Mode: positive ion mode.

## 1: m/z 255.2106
mass=81.0699, ab=19, annotation=C6H9+ (C13H18 lost)
mass=95.0854, ab=23, annotation=C7H11+ (C12H16 lost)
mass=97.1011, ab=17, annotation=C7H13+ (C12H14 lost)
mass=107.0855, ab=31, annotation=C8H11+ (C11H16 lost)
mass=109.1012, ab=28, annotation=C8H13+ (C11H14 lost)
mass=121.1013, ab=20, annotation=C9H13+ (C10H14 lost)
mass=159.1169, ab=30, annotation=C12H15+ (C7H12 lost)
mass=161.1326, ab=17, annotation=C12H17+ (C7H10 lost)
mass=173.1327, ab=40, annotation=C13H17+ (C6H10 lost)
mass=185.1329, ab=21, annotation=C14H17+ (C5H10 lost)
mass=216.1272, ab=25
mass=224.1247, ab=14
mass=225.1324, ab=50
mass=255.2104, ab=100, annotation=precursor
What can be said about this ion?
Best ion formula, uncertain: C19H27+. Estimated probability 0.53. Elutes at 296 s.
Chance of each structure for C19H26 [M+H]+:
  CC12C=CCC1C1=CC=C3CCCCC3(C)C1CC2, p=21%
  CC12CCCC=C1CCC1C2=CCC2(C)C=CCC12, p=9%
  CC1=CCC2=C(CCC3C2CCC2(C)C=CCC32)C1, p=5%
  something else, p=65%

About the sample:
Source: Mus musculus
MS platform: Q Exactive
Health: healthy
Time: age 11 weeks
Genotype: Ldlr knockout
Method: RPLC positive mode Q Exactive
Medium: high-fat diet
Treatment: air (control)
Material: feces
Dataset: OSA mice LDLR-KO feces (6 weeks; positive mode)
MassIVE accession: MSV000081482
